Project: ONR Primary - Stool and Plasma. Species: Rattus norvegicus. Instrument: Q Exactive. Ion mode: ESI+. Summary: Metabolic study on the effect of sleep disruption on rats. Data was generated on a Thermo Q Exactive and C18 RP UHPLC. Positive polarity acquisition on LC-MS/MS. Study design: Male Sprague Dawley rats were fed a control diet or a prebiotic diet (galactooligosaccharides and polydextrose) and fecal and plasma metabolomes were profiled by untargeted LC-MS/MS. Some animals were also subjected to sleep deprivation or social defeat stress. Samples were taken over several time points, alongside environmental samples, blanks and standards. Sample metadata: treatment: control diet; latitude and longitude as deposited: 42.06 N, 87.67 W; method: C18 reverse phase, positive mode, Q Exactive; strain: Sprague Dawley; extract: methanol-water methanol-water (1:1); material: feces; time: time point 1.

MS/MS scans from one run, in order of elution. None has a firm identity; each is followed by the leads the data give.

{"Spectrum": "S1", "PrecursorMz": 269.1487, "Charge": "1+", "RtS": 26, "mz_values": [55.055, 56.050, 60.045, 69.045, 70.066, 84.081, 89.042, 101.060, 110.071, 116.071, 122.071, 130.086, 136.062, 136.076, 151.086, 152.071, 156.077, 169.097, 182.081, 190.086, 197.055, 197.092, 211.108, 223.108, 251.137, 252.122, 253.154, 269.150], "intensity_values": [9, 8, 6, 11, 20, 47, 6, 17, 31, 5, 7, 9, 11, 8, 8, 16, 12, 19, 9, 7, 8, 7, 33, 6, 9, 8, 7, 100], "assignment": ["C4H7+", "C3H6N+", "C2H6NO+", "C3H5N2+", "C4H8N+", "C5H10N+", "", "C5H9O2+", "", "C5H10NO2+", "", "C6H12NO2+", "", "C8H10NO+", "C8H11N2O+", "C8H10NO2+", "", "C8H13N2O2+", "C9H12NO3+ (C4H9NO lost)", "C11H12NO2+ (C2H9NO2 lost)", "C8H9N2O4+ (C5H12 lost)", "C9H13N2O3+ (C4H8O lost)", "C10H15N2O3+ (C3H6O lost)", "C11H15N2O3+ (C2H6O lost)", "", "", "", "C13H21N2O4+ (precursor)"]}
-> Tentative composition C13H21N2O4+.

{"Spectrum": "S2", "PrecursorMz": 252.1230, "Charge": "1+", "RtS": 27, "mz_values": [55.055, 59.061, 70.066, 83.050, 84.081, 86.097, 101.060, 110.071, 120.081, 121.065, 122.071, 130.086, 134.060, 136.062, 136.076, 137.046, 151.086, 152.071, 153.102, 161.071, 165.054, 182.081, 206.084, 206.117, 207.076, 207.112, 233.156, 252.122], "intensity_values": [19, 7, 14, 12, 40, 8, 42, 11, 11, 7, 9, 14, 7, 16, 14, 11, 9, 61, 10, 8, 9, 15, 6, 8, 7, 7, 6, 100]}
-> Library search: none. Formula candidates: C13H18NO4+ 0.82. Top candidate: [M+H]+ of C13H17NO4. Assuming C13H18NO4+: assigned ions: 182.081 C9H12NO3+, 165.054 C9H9O3+, 152.071 C8H10NO2+, 136.076 C8H10NO+, 136.062 C4H10NO4+, 134.060 C8H8NO+, 130.086 C6H12NO2+, 121.065 C8H9O+, 120.081 C8H10N+, 101.060 C5H9O2+, 86.097 C5H12N+, 84.081 C5H10N+, 83.050 C5H7O+, 70.066 C4H8N+, 55.055 C4H7+. Neutral losses: C5H8O4 to 120.081.

{"Spectrum": "S3", "PrecursorMz": 355.1851, "Charge": "1+", "RtS": 27, "mz_values": [70.066, 72.081, 84.045, 84.081, 86.097, 88.040, 88.113, 101.060, 110.071, 112.076, 116.071, 120.081, 128.070, 129.102, 130.086, 136.075, 175.122, 207.112, 208.097, 219.112, 225.123, 234.112, 237.123, 310.140, 311.196, 337.140, 337.175, 355.186], "intensity_values": [15, 3, 2, 23, 3, 2, 7, 3, 3, 1, 5, 2, 3, 2, 8, 2, 2, 2, 1, 2, 3, 2, 2, 2, 1, 2, 10, 100], "assignment": ["C4H8N+", "C4H10N+", "C4H6NO+", "C5H10N+", "C5H12N+", "C3H6NO2+", "C5H14N+", "C5H9O2+", "", "C6H10NO+", "C5H10NO2+", "C8H10N+", "C6H10NO2+", "C6H13N2O+", "C6H12NO2+", "C8H10NO+", "", "", "C11H14NO3+", "", "C11H17N2O3+", "", "C12H17N2O3+", "", "", "", "", "C17H27N2O6+ (precursor)"]}
-> Likely formula C17H26N2O6 ([M+H]+, ion C17H27N2O6+). Likely class: Carboxylic acids and derivatives.

{"Spectrum": "S4", "PrecursorMz": 362.1586, "Charge": "1+", "RtS": 27, "mz_values": [55.055, 70.066, 72.081, 74.060, 83.050, 84.045, 84.081, 86.097, 89.043, 101.060, 110.072, 116.071, 129.102, 130.050, 130.086, 136.062, 147.113, 187.144, 201.078, 202.086, 215.082, 215.140, 249.070, 262.107, 300.124, 301.130, 302.136, 362.160], "intensity_values": [5, 9, 6, 2, 3, 5, 26, 13, 3, 8, 3, 4, 5, 3, 8, 6, 3, 4, 4, 6, 2, 2, 2, 12, 4, 29, 5, 100], "assignment": ["C4H7+", "C4H8N+", "C4H10N+", "C3H8NO+", "C5H7O+", "C4H6NO+", "C5H10N+", "C5H12N+", "", "C5H9O2+", "", "C5H10NO2+", "", "C5H8NO3+", "C6H12NO2+", "C4H10NO4+", "", "", "C12H11NO2+•", "C12H12NO2+", "", "", "", "C14H16NO4+", "C17H18NO4+ (C2H6O2 lost)", "", "", "C19H24NO6+ (precursor)"]}
-> Tentative composition C19H24NO6+. A better scan would help confirm this.

{"Spectrum": "S5", "PrecursorMz": 235.1440, "Charge": "1+", "RtS": 28, "mz_values": [55.019, 55.055, 56.050, 70.066, 72.081, 74.061, 83.050, 84.045, 84.081, 86.097, 89.042, 98.060, 101.060, 110.072, 130.086, 135.092, 136.076, 138.055, 148.076, 162.103, 165.102, 172.075, 176.070, 190.086, 200.070, 217.097, 218.079, 235.144], "intensity_values": [3, 18, 3, 14, 7, 3, 9, 4, 32, 7, 3, 50, 31, 3, 6, 44, 12, 4, 4, 3, 4, 3, 14, 9, 5, 3, 7, 100], "assignment": ["C3H3O+", "C4H7+", "C3H6N+", "C4H8N+", "C4H10N+", "C3H8NO+", "C5H7O+", "C4H6NO+", "C5H10N+", "C5H12N+", "", "C5H8NO+", "C5H9O2+", "", "C6H12NO2+", "C8H11N2+", "C8H10NO+ (C5H9NO lost)", "C7H8NO2+ (C6H11N lost)", "C9H10NO+ (C4H9NO lost)", "", "C9H13N2O+ (C4H6O lost)", "C11H10NO+ (C2H9NO lost)", "C10H10NO2+ (C3H9N lost)", "C11H12NO2+ (C2H7N lost)", "", "", "", "C13H19N2O2+ (precursor)"]}
-> Tentative composition C13H19N2O2+. Another ion of the same compound would help confirm this.

{"Spectrum": "S6", "PrecursorMz": 369.1650, "Charge": "1+", "RtS": 28, "mz_values": [70.066, 72.081, 82.066, 84.045, 84.081, 85.085, 86.097, 101.060, 110.071, 116.071, 122.071, 127.039, 128.071, 129.102, 130.086, 134.096, 147.113, 156.077, 192.102, 195.113, 223.109, 225.122, 241.119, 243.134, 323.161, 351.155, 352.151, 369.165], "intensity_values": [22, 9, 7, 6, 100, 6, 12, 5, 14, 9, 25, 5, 9, 5, 33, 6, 5, 5, 4, 6, 4, 5, 5, 4, 4, 9, 5, 53], "assignment": ["C4H8N+", "C4H10N+", "C5H8N+", "C4H6NO+", "C5H10N+", "", "C5H12N+", "C5H9O2+", "", "C5H10NO2+", "", "C6H7O3+", "C6H10NO2+", "C6H13N2O+", "C6H12NO2+", "C9H12N+", "C6H15N2O2+", "", "", "C10H15N2O2+", "", "", "C11H17N2O4+", "C11H19N2O4+", "", "C17H23N2O6+ (H2O lost)", "", "C17H25N2O7+ (precursor)"]}
-> Tentative composition C17H25N2O7+. This spectrum alone may not be enough to confirm it.

{"Spectrum": "S7", "PrecursorMz": 170.0812, "Charge": "1+", "RtS": 28, "mz_values": [56.050, 56.966, 67.055, 68.050, 70.066, 72.081, 82.066, 84.045, 84.081, 86.097, 96.045, 96.081, 100.076, 110.060, 121.076, 124.076, 125.071, 126.055, 128.070, 133.076, 134.079, 139.086, 142.086, 145.017, 151.087, 152.070, 152.090, 170.081], "intensity_values": [13, 34, 7, 8, 25, 21, 7, 34, 39, 16, 23, 12, 13, 11, 11, 41, 21, 13, 10, 50, 7, 51, 12, 10, 74, 43, 10, 100], "assignment": ["C3H6N+", "", "C5H7+", "C4H6N+", "C4H8N+", "C4H10N+ (C4H2O3 lost)", "C5H8N+ (C3H4O3 lost)", "C4H6NO+ (C4H6O2 lost)", "C5H10N+ (C3H2O3 lost)", "C5H12N+ (C3O3 lost)", "C5H6NO+ (C3H6O2 lost)", "C6H10N+ (C2H2O3 lost)", "C5H10NO+ (C3H2O2 lost)", "C6H8NO+ (C2H4O2 lost)", "", "C7H10NO+ (CH2O2 lost)", "", "C6H8NO2+ (C2H4O lost)", "C6H10NO2+ (C2H2O lost)", "", "", "", "C7H12NO2+ (CO lost)", "", "", "C8H10NO2+ (H2O lost)", "", "C8H12NO3+ (precursor)"]}
-> Likely formula C8H11NO3 ([M+H]+, ion C8H12NO3+).

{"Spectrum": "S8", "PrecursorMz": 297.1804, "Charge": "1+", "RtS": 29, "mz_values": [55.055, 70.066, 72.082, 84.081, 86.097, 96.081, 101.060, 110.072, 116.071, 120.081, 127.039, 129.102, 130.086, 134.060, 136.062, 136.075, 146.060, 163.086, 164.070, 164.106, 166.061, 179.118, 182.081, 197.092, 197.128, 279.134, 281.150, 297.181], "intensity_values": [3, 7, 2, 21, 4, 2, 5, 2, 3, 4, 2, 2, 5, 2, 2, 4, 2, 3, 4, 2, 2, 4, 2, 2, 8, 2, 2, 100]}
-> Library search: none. Formula candidates: C15H25N2O4+ 0.48. Small ions: 136.075 C8H10NO+, 136.062 C5H6N5+, 130.086 C6H12NO2+, 129.102 C6H13N2O+, 127.039 C6H7O3+, 120.081 C8H10N+, 116.071 C5H10NO2+, 110.072 C5H8N3+, 101.060 C5H9O2+, 96.081 C6H10N+, 86.097 C5H12N+, 84.081 C5H10N+, 70.066 C4H8N+. Possible markers: 136.075 (tyrosine immonium), 120.081 (phenylalanine immonium), 86.097 (leucine or isoleucine immonium).

{"Spectrum": "S9", "PrecursorMz": 311.1593, "Charge": "1+", "RtS": 29, "mz_values": [55.055, 70.066, 72.081, 84.045, 84.081, 86.097, 98.060, 101.060, 116.071, 120.081, 122.071, 126.055, 130.087, 136.075, 144.102, 156.102, 165.054, 166.061, 178.086, 182.081, 194.082, 195.112, 213.123, 214.126, 247.107, 265.191, 293.150, 311.160], "intensity_values": [7, 40, 9, 12, 48, 8, 5, 9, 17, 9, 19, 8, 14, 26, 9, 5, 19, 13, 5, 18, 5, 8, 24, 6, 5, 6, 13, 100], "assignment": ["C4H7+", "C4H8N+", "C4H10N+", "C4H6NO+", "C5H10N+", "C5H12N+", "C5H8NO+", "C5H9O2+", "C5H10NO2+", "C8H10N+", "", "C6H8NO2+", "C6H12NO2+", "C8H10NO+", "C7H14NO2+", "C8H14NO2+", "C9H9O3+", "", "C10H12NO2+", "C9H12NO3+", "C10H12NO3+", "C10H15N2O2+", "C10H17N2O3+ (C5H6O2 lost)", "", "", "", "C15H21N2O4+ (H2O lost)", "C15H23N2O5+ (precursor)"]}
-> Likely formula C15H22N2O5 ([M+H]+, ion C15H23N2O5+).
Ranked candidates for C15H22N2O5 [M+H]+: 0.11 NCCCCC(NC(Cc1ccc(O)cc1)C(=O)O)C(=O)O; 0.89 something else

{"Spectrum": "S10", "PrecursorMz": 184.1082, "Charge": "1+", "RtS": 30, "mz_values": [56.050, 70.066, 72.081, 82.066, 83.061, 84.045, 84.081, 86.097, 87.044, 89.042, 96.045, 98.061, 98.072, 110.060, 124.076, 126.055, 137.071, 138.055, 138.091, 139.086, 148.039, 156.065, 157.133, 166.050, 166.097, 167.054, 167.101, 184.108], "intensity_values": [4, 9, 6, 5, 6, 5, 28, 20, 3, 5, 3, 3, 9, 4, 6, 9, 6, 11, 3, 9, 17, 4, 3, 78, 100, 4, 5, 94], "assignment": ["", "C4H8N+", "C4H10N+", "C5H8N+", "C4H7N2+", "C4H6NO+", "C5H10N+", "C5H12N+ (C3H2N2O2 lost)", "", "", "", "", "C4H8N3+ (C4H6O2 lost)", "", "C7H10NO+ (CH4N2O lost)", "C6H8NO2+ (C2H6N2 lost)", "C7H9N2O+ (CH5NO lost)", "C7H8NO2+ (CH6N2 lost)", "", "C7H11N2O+ (CH3NO lost)", "", "", "", "", "C8H12N3O+ (H2O lost)", "", "", "C8H14N3O2+ (precursor)"]}
-> Likely formula C8H13N3O2 ([M+H]+, ion C8H14N3O2+).

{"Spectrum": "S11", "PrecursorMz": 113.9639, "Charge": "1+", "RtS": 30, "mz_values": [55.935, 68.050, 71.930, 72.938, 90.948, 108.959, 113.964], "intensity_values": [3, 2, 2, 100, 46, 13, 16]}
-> Likely iron adduct ion: FeC2H4NO+.

{"Spectrum": "S12", "PrecursorMz": 317.1495, "Charge": "1+", "RtS": 30, "mz_values": [55.055, 70.066, 72.081, 74.061, 84.045, 84.081, 86.097, 89.043, 100.076, 101.060, 110.071, 116.071, 127.038, 128.070, 129.102, 130.050, 130.086, 133.031, 143.117, 147.113, 158.092, 197.129, 199.086, 201.124, 215.139, 217.096, 225.102, 317.149], "intensity_values": [3, 23, 14, 4, 6, 50, 31, 14, 11, 3, 6, 9, 4, 4, 11, 4, 11, 4, 7, 4, 6, 4, 8, 4, 3, 6, 5, 100], "assignment": ["C4H7+", "C4H8N+", "C4H10N+", "C3H8NO+", "C4H6NO+", "C5H10N+", "C5H12N+", "", "C5H10NO+", "C5H9O2+", "", "C5H10NO2+", "C6H7O3+", "C6H10NO2+", "C6H13N2O+", "C5H8NO3+", "C6H12NO2+", "", "C7H15N2O+", "C6H15N2O2+", "", "C10H17N2O2+", "", "C9H17N2O3+", "", "", "C14H13N2O+ (C3H8O3 lost)", "C17H21N2O4+ (precursor)"]}
-> Tentative composition C17H21N2O4+. This spectrum alone may not be enough to confirm it.

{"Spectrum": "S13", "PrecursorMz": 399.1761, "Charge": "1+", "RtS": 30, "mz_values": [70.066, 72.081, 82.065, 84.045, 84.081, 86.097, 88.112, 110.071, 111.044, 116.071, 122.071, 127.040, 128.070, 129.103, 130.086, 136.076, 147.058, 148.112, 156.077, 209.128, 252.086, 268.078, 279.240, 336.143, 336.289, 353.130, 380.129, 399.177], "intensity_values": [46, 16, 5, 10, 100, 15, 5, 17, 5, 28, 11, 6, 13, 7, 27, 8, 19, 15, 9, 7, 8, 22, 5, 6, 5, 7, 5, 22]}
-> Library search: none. No formula scored well. Small ions: 156.077 C6H10N3O2+, 136.076 C8H10NO+, 130.086 C6H12NO2+, 129.103 C6H13N2O+, 128.070 C6H10NO2+, 122.071 C6H8N3+, 116.071 C5H10NO2+, 111.044 C6H7O2+, 110.071 C5H8N3+, 88.112 C5H14N+, 86.097 C5H12N+, 84.081 C5H10N+, 84.045 C4H6NO+, 82.065 C5H8N+, 72.081 C4H10N+, 70.066 C4H8N+. Possible markers: 110.071 (histidine immonium), 86.097 (leucine or isoleucine immonium), 84.081 (lysine or pipecolate immonium).

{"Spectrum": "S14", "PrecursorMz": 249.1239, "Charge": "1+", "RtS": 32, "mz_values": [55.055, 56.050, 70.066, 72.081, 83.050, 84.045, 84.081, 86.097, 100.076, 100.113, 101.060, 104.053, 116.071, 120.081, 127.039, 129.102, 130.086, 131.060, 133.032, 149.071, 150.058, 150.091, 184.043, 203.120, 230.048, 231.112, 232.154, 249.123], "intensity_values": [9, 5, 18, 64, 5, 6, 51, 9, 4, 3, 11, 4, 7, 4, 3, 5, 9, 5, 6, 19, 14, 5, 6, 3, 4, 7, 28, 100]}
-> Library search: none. No formula scored well. Small ions: 149.071 C8H9N2O+, 130.086 C6H12NO2+, 129.102 C6H13N2O+, 127.039 C6H7O3+, 120.081 C8H10N+, 116.071 C5H10NO2+, 101.060 C5H9O2+, 100.113 C6H14N+, 100.076 C5H10NO+, 86.097 C5H12N+, 84.081 C5H10N+, 84.045 C4H6NO+, 83.050 C5H7O+, 72.081 C4H10N+, 70.066 C4H8N+. Possible markers: 84.081 (lysine or pipecolate immonium), 70.066 (proline immonium).

{"Spectrum": "S15", "PrecursorMz": 220.1178, "Charge": "1+", "RtS": 32, "mz_values": [57.071, 59.050, 60.045, 69.070, 72.045, 73.029, 85.065, 86.097, 88.113, 90.055, 95.050, 98.024, 100.040, 103.076, 116.034, 124.076, 132.102, 142.086, 146.081, 160.097, 166.086, 173.128, 174.112, 175.087, 184.097, 202.107, 202.143, 220.118], "intensity_values": [3, 2, 7, 4, 9, 2, 8, 7, 2, 100, 4, 7, 2, 8, 17, 12, 5, 7, 18, 2, 3, 3, 3, 3, 21, 29, 49, 30], "assignment": ["", "", "C2H6NO+", "", "C3H6NO+", "", "C5H9O+", "C5H12N+", "", "C3H8NO2+", "", "C4H4NO2+", "", "C5H11O2+ from *C(O)C(C)(C)CO", "C4H6NO3+ from *C(=O)NCCC(=O)O", "C7H10NO+ (C2H8O4 lost)", "C6H14NO2+ (C3H4O3 lost)", "C7H12NO2+ (C2H6O3 lost)", "C6H12NO3+ from *NC(=O)C(O)C(C)(C)CO", "", "", "", "", "", "C9H14NO3+ (2 H2O lost)", "C9H16NO4+ (H2O lost)", "", "C9H18NO5+ (precursor)"]}
-> [M+H]+ of C9H17NO5, probably pantothenic acid, CC(C)(CO)C(O)C(=O)NCCC(=O)O.
Ranked candidates for C9H17NO5 [M+H]+: 0.85 pantothenic acid, CC(C)(CO)C(O)C(=O)NCCC(=O)O; 0.15 something else

{"Spectrum": "S16", "PrecursorMz": 284.1965, "Charge": "1+", "RtS": 32, "mz_values": [55.055, 70.066, 72.081, 84.045, 84.081, 86.097, 98.060, 101.060, 110.071, 116.071, 130.086, 166.086, 177.138, 189.138, 194.165, 203.154, 221.128, 230.165, 231.149, 238.155, 239.138, 248.176, 249.159, 266.136, 266.186, 267.136, 267.170, 284.197], "intensity_values": [4, 16, 7, 4, 47, 6, 14, 7, 11, 6, 11, 6, 17, 10, 11, 4, 14, 21, 12, 11, 9, 7, 7, 8, 5, 6, 25, 100], "assignment": ["C4H7+", "C4H8N+", "C4H10N+", "C4H6NO+", "C5H10N+", "C5H12N+", "C5H8NO+", "C5H9O2+", "C5H8N3+", "C5H10NO2+", "C6H12NO2+", "C9H12NO2+", "C11H17N2+", "C12H17N2+ (C2H9NO3 lost)", "C11H20N3+ (C3H6O3 lost)", "C13H19N2+ (CH7NO3 lost)", "C12H17N2O2+ (C2H9NO lost)", "C14H20N3+ (3 H2O lost)", "C14H19N2O+ (2 H2O + NH3 lost)", "C12H20N3O2+ (C2H6O lost)", "", "C14H22N3O+ (2 H2O lost)", "C14H21N2O2+ (H2O + NH3 lost)", "", "C14H24N3O2+ (H2O lost)", "", "C14H23N2O3+ (NH3 lost)", "C14H26N3O3+ (precursor)"]}
-> Tentative composition C14H26N3O3+. A better scan would help confirm this.

{"Spectrum": "S17", "PrecursorMz": 228.1341, "Charge": "1+", "RtS": 32, "mz_values": [55.055, 61.011, 70.066, 72.081, 82.066, 83.050, 84.045, 84.081, 86.097, 87.027, 89.042, 100.076, 110.024, 113.964, 116.071, 118.086, 130.086, 133.032, 141.102, 166.086, 166.123, 174.095, 182.117, 183.112, 184.133, 192.114, 210.126, 228.136], "intensity_values": [5, 11, 37, 11, 7, 8, 13, 43, 30, 14, 15, 10, 5, 5, 14, 6, 5, 95, 11, 8, 5, 6, 6, 15, 5, 21, 19, 100], "assignment": ["C4H7+", "", "C4H8N+", "C4H10N+", "C5H8N+", "C5H7O+", "C4H6NO+", "C5H10N+", "C5H12N+", "", "", "C5H10NO+", "C5H4NO2+", "", "C5H10NO2+", "C5H12NO2+", "C6H12NO2+ (C4H6N2O lost)", "", "C7H13N2O+ (C3H5NO2 lost)", "C9H12NO2+ (CH6N2O lost)", "", "", "", "C9H15N2O2+ (CH3NO lost)", "", "C10H14N3O+ (2 H2O lost)", "", "C10H18N3O3+ (precursor)"]}
-> The ion is C10H18N3O3+. Another ion of the same compound would help confirm this.

{"Spectrum": "S18", "PrecursorMz": 253.1544, "Charge": "1+", "RtS": 33, "mz_values": [55.055, 70.066, 84.081, 86.097, 88.076, 96.045, 101.060, 110.060, 110.072, 112.076, 120.081, 121.065, 124.076, 136.076, 152.070, 153.102, 154.086, 166.086, 176.107, 193.133, 206.117, 207.112, 208.095, 210.112, 235.144, 236.091, 236.128, 253.154], "intensity_values": [8, 64, 27, 5, 7, 5, 18, 7, 7, 10, 7, 5, 25, 9, 7, 13, 7, 17, 27, 9, 11, 12, 9, 5, 58, 5, 4, 100], "assignment": ["C4H7+", "C4H8N+", "C5H10N+", "C5H12N+", "C4H10NO+", "C5H6NO+", "C5H9O2+", "C6H8NO+", "", "C6H10NO+", "C8H10N+", "C8H9O+", "C7H10NO+", "C8H10NO+", "C8H10NO2+", "C8H13N2O+", "C8H12NO2+ (C5H9NO lost)", "C9H12NO2+ (C4H9NO lost)", "C11H14NO+ (C2H7NO2 lost)", "C11H17N2O+ (C2H4O2 lost)", "C12H16NO2+ (CH5NO lost)", "", "", "C11H16NO3+ (C2H5N lost)", "C13H19N2O2+ (H2O lost)", "", "C13H18NO3+ (NH3 lost)", "C13H21N2O3+ (precursor)"]}
-> Likely formula C13H20N2O3 ([M+H]+, ion C13H21N2O3+). A better scan would help confirm this.
Ranked candidates for C13H20N2O3 [M+H]+: 0.22 NCCCCNC(Cc1ccc(O)cc1)C(=O)O; 0.06 N-(4-aminobutyl)-3-(3,4-dihydroxyphenyl)propanimidic acid, NCCCCNC(=O)CCc1ccc(O)c(O)c1; 0.03 NCCCCNC(=O)C(O)Cc1ccc(O)cc1 (in silico); 0.69 something else

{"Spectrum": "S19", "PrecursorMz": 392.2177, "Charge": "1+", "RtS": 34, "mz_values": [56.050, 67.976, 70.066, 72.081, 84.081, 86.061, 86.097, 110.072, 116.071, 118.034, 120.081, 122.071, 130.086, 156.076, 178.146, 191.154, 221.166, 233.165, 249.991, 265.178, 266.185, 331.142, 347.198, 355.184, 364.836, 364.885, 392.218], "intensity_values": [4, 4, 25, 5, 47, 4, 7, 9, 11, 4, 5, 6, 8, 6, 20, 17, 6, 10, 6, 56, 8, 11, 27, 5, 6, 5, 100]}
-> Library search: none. Formula candidates: C20H30N3O5+ 0.47. Neutral losses: CH3NO to 347.198. Small ions: 130.086 C6H12NO2+, 120.081 C8H10N+, 116.071 C5H10NO2+, 110.072 C5H8N3+, 86.097 C5H12N+, 86.061 C4H8NO+, 84.081 C5H10N+, 72.081 C4H10N+, 70.066 C4H8N+. Possible markers: 110.072 (histidine immonium), 84.081 (lysine or pipecolate immonium), 70.066 (proline immonium).
